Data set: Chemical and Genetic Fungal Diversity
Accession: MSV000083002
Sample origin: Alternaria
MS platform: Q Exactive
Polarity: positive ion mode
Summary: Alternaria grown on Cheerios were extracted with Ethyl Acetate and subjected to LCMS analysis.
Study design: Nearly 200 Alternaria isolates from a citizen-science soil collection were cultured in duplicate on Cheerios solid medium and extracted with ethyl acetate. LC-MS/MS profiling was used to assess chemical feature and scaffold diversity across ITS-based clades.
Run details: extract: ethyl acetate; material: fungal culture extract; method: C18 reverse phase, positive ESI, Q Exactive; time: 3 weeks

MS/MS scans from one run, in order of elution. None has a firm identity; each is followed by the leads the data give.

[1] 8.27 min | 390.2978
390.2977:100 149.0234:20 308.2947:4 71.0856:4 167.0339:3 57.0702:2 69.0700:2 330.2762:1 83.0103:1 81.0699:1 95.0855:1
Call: Ion formula probably C22H41NNaO3+.

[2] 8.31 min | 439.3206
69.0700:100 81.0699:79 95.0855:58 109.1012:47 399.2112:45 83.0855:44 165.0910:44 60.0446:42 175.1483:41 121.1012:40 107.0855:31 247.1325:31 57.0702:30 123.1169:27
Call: Ion formula probably C29H43O3+.

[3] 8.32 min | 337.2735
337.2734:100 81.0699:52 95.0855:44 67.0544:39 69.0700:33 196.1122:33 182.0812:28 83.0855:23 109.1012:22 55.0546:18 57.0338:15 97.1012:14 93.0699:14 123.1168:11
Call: A weak lead: MG 18:2, C21H38O4, [M+H-H2O]+.

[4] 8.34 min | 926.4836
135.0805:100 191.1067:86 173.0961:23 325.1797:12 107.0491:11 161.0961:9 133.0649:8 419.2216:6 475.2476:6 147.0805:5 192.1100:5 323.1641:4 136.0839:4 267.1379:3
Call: [M+NH4]+ of C57H64O10; best candidate, uncertain: CC(C)(c1ccc(OCC(O)COc2ccc(C(C)(C)c3ccc(OCC4CO4)cc3)cc2)cc1)c1ccc(OCC(O)COc2ccc(C(C)(C)c3ccc(OCC4CO4)cc3)cc2)cc1. Class: Benzene and substituted derivatives.
Possible structures for C57H64O10 [M+NH4]+ (probability): CC(C)(c1ccc(OCC(O)COc2ccc(C(C)(C)c3ccc(OCC4CO4)cc3)cc2)cc1)c1ccc(OCC(O)COc2ccc(C(C)(C)c3ccc(OCC4CO4)cc3)cc2)cc1 65%; something else 35%

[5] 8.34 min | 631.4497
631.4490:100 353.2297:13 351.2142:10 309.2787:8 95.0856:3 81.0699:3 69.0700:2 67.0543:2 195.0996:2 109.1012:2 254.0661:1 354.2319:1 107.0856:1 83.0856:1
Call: Small ions: 109.1012 C8H13+, 107.0856 C8H11+, 95.0856 C7H11+, 83.0856 C6H11+, 81.0699 C6H9+, 69.0700 C5H9+, 67.0543 C5H7+. No confident formula. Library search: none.

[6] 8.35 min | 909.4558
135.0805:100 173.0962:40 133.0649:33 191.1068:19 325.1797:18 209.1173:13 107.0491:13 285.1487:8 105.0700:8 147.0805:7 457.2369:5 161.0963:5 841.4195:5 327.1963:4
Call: [M+H]+ of C57H64O10; best candidate, uncertain: CC(C)(c1ccc(OCC(O)COc2ccc(C(C)(C)c3ccc(OCC4CO4)cc3)cc2)cc1)c1ccc(OCC(O)COc2ccc(C(C)(C)c3ccc(OCC4CO4)cc3)cc2)cc1.
Possible structures for C57H64O10 [M+H]+ (probability): CC(C)(c1ccc(OCC(O)COc2ccc(C(C)(C)c3ccc(OCC4CO4)cc3)cc2)cc1)c1ccc(OCC(O)COc2ccc(C(C)(C)c3ccc(OCC4CO4)cc3)cc2)cc1 56%; something else 44%

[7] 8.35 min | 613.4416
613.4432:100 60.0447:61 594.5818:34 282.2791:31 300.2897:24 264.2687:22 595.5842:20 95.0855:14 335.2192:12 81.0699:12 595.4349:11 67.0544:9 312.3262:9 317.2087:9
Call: Ion formula probably C36H62NaO6+. This ion alone may not settle the call. Some main peaks are unassigned, so the spectrum may be mixed.

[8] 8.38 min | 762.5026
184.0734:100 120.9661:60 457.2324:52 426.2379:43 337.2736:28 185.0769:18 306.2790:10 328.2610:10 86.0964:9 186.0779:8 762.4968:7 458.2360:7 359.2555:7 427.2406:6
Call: Ion formula probably C41H74NNaO8P+. This scan alone may not settle the call.

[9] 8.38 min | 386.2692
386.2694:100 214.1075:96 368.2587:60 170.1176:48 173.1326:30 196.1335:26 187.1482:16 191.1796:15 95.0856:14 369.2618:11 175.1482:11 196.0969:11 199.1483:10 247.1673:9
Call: Mass differences fit H2O to 368.2587. Ion C24H36NO3+, likely [M+H]+ of C24H35NO3; structure open.

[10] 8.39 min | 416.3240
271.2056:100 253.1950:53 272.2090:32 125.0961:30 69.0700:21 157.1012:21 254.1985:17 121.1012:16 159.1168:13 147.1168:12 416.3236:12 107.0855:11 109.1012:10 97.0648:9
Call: [M+H]+ of C27H42O3; a weak lead is diosgenin, CC1CCC2(OC1)OC1CC3C4CC=C5CC(O)CCC5(C)C4CCC3(C)C1C2C or something close to it. The selected precursor is its M+1 isotope peak.

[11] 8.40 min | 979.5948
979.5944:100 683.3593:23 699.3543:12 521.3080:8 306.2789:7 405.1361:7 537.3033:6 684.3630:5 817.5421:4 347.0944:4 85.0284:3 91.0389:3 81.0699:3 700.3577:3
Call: Mass differences fit C6H10O5 to 817.5421. Small ions: 91.0389 C3H7O3+, 85.0284 C4H5O2+, 81.0699 C6H9+. No confident formula. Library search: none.

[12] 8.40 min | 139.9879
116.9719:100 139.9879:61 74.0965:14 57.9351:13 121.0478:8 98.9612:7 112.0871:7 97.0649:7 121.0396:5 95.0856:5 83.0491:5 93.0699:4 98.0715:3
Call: No confident formula. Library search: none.

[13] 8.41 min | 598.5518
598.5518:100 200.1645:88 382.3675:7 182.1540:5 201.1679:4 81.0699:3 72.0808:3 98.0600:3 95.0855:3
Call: Ion formula probably C35H72N3O4+.

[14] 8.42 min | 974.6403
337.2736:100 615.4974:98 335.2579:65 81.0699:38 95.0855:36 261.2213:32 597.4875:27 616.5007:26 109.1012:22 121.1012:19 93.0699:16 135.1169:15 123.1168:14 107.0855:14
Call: Small ions: 135.1169 C10H15+, 123.1168 C9H15+, 109.1012 C8H13+, 107.0855 C8H11+, 95.0855 C7H11+, 93.0699 C7H9+, 81.0699 C6H9+. No confident formula. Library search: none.

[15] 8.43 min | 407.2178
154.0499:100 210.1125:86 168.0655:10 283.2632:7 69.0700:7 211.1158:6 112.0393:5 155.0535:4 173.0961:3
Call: Small ions: 168.0655 C8H10NO3+, 154.0499 C7H8NO3+, 69.0700 C5H9+. Tentative formulas, best first: C21H31N2O6+ 0.48. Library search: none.

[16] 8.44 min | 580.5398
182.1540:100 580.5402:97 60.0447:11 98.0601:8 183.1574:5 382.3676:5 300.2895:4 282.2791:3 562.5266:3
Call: Small ions: 98.0601 C5H8NO+, 60.0447 C2H6NO+. Tentative formulas, best first: C35H70N3O3+ 0.72. The first would be C35H69N3O3 as [M+H]+. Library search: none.

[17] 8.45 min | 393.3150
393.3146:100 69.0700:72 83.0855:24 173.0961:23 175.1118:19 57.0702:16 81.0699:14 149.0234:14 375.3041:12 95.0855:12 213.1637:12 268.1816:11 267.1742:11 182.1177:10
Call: Mass differences fit H2O to 375.3041. Composition C28H41O+; not identified further. This scan alone may not settle the call.

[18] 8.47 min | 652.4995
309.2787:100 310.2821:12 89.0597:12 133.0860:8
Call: [M+NH4]+ of C34H66O10; a weak lead is CCCCCCCCC=CCCCCCCCC(=O)OCCOCCOCCOCCOCCOCCOCCOCCO or something close to it. Class: Fatty Acyls.
Possible structures for C34H66O10 [M+NH4]+ (probability): CCCCCCCCC=CCCCCCCCC(=O)OCCOCCOCCOCCOCCOCCOCCOCCO 59%; something else 41%

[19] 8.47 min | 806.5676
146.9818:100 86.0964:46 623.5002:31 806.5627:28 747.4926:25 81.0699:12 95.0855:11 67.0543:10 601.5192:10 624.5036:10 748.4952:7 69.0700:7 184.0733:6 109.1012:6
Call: Mass differences fit C3H9N to 747.4926. Ion C44H82NNaO8P+, likely [M+Na]+ of C44H82NO8P; structure open. Class: Glycerophospholipids.

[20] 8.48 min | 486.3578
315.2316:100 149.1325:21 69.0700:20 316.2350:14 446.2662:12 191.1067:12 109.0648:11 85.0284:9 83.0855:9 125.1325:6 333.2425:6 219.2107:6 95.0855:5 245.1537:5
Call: Ion formula probably C30H48NO4+. This ion alone may not settle the call.

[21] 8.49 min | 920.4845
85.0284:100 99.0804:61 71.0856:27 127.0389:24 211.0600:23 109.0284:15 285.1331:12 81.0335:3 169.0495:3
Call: Ion C44H74NO19+, likely [M+NH4]+ of C44H70O19; structure open.

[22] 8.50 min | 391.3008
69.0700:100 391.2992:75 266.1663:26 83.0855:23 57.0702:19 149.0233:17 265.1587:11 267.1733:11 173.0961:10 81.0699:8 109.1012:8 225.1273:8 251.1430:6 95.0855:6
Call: Small ions: 109.1012 C8H13+, 95.0855 C7H11+, 83.0855 C6H11+, 81.0699 C6H9+, 69.0700 C5H9+, 57.0702 C4H9+. Tentative formulas, best first: C28H39O+ 0.30. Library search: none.

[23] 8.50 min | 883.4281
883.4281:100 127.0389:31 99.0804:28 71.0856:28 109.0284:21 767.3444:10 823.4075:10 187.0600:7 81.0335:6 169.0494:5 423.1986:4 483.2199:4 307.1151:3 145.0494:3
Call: Mass differences fit C2H4O2 to 823.4075. Ion C42H68NaO18+, likely [M+Na]+ of C42H68O18; structure open.

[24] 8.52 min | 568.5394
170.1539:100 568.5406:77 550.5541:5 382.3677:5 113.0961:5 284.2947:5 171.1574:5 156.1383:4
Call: Small ions: 170.1539 C10H20NO+. Tentative formulas, best first: C34H70N3O3+ 0.20. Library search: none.

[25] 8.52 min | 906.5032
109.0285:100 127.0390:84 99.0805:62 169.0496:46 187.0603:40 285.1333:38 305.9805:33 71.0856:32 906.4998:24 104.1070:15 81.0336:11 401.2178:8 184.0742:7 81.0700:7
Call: Ion formula probably C44H76NO18+.

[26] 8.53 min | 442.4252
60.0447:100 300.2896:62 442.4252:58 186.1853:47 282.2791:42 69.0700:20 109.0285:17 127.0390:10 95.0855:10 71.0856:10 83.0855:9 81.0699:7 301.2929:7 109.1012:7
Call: A weak lead: Cer 27:0;O2, C27H55NO3, [M+H]+.

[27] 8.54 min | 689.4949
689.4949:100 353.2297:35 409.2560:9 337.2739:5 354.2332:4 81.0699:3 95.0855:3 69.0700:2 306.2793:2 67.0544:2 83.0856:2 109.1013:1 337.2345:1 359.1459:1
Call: Ion formula probably C39H70NaO8+. This ion alone may not settle the call.

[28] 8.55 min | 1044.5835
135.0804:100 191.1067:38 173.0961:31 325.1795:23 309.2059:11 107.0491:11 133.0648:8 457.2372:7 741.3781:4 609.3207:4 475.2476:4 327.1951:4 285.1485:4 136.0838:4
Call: Ion C63H82NO12+, likely [M+NH4]+ of C63H78O12; structure open.

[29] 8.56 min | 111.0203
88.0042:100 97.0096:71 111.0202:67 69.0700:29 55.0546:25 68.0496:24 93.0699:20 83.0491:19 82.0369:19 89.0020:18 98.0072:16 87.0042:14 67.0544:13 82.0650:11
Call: No confident formula. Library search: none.
